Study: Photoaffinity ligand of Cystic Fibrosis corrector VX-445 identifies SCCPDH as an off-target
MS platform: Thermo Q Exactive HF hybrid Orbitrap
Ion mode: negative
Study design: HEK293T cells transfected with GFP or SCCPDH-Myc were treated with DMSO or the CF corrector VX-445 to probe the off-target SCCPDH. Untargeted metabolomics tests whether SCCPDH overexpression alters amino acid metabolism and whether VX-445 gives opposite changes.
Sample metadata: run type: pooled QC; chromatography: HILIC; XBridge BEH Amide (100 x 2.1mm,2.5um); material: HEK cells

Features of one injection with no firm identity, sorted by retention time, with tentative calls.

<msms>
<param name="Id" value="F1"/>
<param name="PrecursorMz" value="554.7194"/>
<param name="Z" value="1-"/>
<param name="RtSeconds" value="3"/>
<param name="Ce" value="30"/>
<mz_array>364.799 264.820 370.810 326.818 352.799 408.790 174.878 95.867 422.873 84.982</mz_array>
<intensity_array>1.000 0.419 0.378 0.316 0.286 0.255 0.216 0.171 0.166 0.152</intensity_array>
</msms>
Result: Likely inorganic or metal-containing ion.

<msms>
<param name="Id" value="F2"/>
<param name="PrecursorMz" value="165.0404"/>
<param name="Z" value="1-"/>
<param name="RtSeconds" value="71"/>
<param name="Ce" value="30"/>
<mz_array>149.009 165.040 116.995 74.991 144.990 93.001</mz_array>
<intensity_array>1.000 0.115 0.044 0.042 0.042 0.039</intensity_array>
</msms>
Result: Candidate ion formulas, none certain: C6H5N4O2- 0.22.

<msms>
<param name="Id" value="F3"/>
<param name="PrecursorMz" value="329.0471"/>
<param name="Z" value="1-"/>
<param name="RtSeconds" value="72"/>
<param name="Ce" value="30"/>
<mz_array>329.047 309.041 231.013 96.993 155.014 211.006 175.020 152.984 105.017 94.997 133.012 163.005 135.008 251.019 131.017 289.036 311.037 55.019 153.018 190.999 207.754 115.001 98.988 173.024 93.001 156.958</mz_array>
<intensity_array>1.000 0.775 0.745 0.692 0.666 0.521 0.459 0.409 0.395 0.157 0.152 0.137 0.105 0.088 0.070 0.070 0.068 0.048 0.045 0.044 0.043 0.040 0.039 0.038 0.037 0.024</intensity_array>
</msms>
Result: Losses from the precursor: HF to 309.041.

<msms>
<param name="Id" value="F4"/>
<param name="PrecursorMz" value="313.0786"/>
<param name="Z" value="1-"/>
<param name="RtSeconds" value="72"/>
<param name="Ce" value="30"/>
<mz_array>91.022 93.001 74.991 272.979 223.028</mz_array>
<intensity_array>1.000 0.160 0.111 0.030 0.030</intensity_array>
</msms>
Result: Candidate ion formulas, none certain: C11H21O6S2- 0.19.

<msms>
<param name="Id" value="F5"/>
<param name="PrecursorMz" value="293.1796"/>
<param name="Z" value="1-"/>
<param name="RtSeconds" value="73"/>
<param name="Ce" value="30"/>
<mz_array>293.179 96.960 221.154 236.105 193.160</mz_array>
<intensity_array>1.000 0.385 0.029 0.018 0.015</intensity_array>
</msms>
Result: Tentatively Myristyl sulfate, CCCCCCCCCCCCCCOS(=O)(=O)O or a related isomer (C14H30O4S, [M-H]-). Likely class: Organic sulfuric acids and derivatives.
Ranked candidates for C14H30O4S [M-H]-: Myristyl sulfate, CCCCCCCCCCCCCCOS(=O)(=O)O: 56%; sodium-tetradecyl-sulfate, CCCCC(CC)CCC(CC(C)C)OS(=O)(=O)O: 23%; not listed: 21%

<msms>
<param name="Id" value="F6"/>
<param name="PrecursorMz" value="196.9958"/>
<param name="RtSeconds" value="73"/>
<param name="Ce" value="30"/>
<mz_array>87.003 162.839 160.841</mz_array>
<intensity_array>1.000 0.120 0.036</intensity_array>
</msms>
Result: Candidate ion formulas, none certain: C6H5N4S2- 0.22.

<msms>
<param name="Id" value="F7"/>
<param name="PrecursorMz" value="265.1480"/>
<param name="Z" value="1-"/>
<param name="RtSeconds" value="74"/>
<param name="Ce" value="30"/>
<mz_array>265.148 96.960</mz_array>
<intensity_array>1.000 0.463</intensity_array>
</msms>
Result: Likely formula C12H26O4S ([M-H]-, ion C12H25O4S-).
Ranked candidates for C12H26O4S [M-H]-: Dodecyl sulfate, CCCCCCCCCCCCOS(=O)(=O)O: 30%; dodecan-5-yl hydrogen sulfate, CCCCCCCC(CCCC)OS(=O)(=O)O: 5%; dodecan-4-yl hydrogen sulfate, CCCCCCCCC(CCC)OS(=O)(=O)O: 5%; 7-methylundecyl hydrogen sulfate, CCCCC(C)CCCCCCOS(=O)(=O)O: 3%; 3-methylundecan-2-yl hydrogen sulfate, CCCCCCCCC(C)C(C)OS(=O)(=O)O: 3%; not listed: 54%

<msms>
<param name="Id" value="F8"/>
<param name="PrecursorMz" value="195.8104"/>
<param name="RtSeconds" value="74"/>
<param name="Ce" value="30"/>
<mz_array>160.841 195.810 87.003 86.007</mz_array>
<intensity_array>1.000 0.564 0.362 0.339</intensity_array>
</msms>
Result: Likely inorganic or metal-containing ion. This scan alone may not settle the call.

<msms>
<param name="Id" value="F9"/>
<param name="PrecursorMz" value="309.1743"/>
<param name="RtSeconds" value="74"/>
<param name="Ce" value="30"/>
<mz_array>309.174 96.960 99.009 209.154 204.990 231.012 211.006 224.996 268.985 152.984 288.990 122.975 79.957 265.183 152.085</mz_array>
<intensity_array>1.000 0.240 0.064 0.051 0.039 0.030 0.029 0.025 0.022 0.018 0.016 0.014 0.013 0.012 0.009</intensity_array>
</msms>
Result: Reads as magnesium adduct ion (MgC16H29O2S-).

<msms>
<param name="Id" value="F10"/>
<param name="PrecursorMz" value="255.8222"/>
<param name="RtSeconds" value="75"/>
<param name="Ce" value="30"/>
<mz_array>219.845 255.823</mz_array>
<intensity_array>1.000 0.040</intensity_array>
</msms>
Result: Likely inorganic or metal-containing ion.

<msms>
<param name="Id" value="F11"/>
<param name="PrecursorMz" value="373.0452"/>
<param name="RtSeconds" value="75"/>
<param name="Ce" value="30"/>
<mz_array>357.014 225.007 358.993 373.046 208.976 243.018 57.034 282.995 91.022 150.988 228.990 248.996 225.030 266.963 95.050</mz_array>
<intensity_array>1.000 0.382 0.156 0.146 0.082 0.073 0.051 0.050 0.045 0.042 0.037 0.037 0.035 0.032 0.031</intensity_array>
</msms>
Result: Candidate ion formulas, none certain: C12H13N4O8S- 0.26.

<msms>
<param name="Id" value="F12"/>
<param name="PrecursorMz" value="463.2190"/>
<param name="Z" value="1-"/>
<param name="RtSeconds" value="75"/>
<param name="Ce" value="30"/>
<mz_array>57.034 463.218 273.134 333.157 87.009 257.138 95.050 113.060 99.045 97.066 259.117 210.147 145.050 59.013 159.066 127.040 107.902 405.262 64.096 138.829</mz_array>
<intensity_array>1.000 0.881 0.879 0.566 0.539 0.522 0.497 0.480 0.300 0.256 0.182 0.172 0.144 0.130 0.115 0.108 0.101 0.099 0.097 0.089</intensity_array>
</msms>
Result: Candidate ion formulas, none certain: C21H35O11- 0.76; C22H31N4O7- 0.21.

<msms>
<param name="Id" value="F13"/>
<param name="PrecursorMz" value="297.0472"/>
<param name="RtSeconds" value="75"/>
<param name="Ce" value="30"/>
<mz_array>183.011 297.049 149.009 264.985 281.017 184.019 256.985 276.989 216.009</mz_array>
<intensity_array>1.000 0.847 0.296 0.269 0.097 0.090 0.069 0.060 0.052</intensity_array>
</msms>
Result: Candidate ion formulas, none certain: C10H9N4O7- 0.47; C10H17O6S2- 0.29. The spectrum may be mixed.

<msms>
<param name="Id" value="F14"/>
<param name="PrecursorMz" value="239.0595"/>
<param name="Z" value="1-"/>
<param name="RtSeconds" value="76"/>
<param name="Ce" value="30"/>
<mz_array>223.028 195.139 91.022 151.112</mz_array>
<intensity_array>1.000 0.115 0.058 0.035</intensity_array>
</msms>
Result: Candidate ion formulas, none certain: C9H11N4O2S- 0.42; C8H15O6S- 0.18.

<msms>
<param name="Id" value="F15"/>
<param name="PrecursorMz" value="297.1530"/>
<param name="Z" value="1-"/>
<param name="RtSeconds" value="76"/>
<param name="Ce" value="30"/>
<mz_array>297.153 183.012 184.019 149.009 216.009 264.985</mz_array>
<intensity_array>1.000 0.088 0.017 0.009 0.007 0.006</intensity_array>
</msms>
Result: Likely metal adduct ion.

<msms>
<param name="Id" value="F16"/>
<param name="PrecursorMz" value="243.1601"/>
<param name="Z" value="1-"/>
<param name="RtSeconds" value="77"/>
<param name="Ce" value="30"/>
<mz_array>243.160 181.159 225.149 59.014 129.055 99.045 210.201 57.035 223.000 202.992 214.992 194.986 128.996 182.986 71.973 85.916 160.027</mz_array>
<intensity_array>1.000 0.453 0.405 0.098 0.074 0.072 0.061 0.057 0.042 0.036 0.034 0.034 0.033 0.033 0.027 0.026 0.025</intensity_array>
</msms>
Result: Likely formula C13H24O4 ([M-H]-, ion C13H23O4-).

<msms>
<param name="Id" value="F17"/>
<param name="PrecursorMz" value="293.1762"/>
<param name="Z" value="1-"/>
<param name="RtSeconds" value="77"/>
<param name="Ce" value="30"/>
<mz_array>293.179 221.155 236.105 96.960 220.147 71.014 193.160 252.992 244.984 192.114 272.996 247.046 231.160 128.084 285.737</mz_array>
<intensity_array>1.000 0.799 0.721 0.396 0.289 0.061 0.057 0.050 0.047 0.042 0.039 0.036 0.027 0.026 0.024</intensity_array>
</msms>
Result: [M-H]- of C14H30O4S; probably Myristyl sulfate, CCCCCCCCCCCCCCOS(=O)(=O)O or a near isomer. Likely class: Organic sulfuric acids and derivatives.
Ranked candidates for C14H30O4S [M-H]-: Myristyl sulfate, CCCCCCCCCCCCCCOS(=O)(=O)O: 79%; not listed: 21%

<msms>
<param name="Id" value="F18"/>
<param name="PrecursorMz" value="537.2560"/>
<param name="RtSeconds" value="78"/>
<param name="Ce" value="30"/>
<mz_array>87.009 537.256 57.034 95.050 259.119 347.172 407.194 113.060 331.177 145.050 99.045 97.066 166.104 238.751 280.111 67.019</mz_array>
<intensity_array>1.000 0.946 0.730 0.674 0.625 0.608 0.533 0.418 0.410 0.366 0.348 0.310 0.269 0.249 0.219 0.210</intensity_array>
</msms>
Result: Candidate ion formulas, none certain: C24H41O13- 0.59; C28H43O6P2- 0.34.

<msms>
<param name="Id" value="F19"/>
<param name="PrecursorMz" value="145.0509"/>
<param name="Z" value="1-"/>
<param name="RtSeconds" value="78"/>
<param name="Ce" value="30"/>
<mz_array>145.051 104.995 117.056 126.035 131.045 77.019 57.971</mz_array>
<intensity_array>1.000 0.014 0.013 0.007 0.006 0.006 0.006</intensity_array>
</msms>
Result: Ion formula probably C6H9O4-.
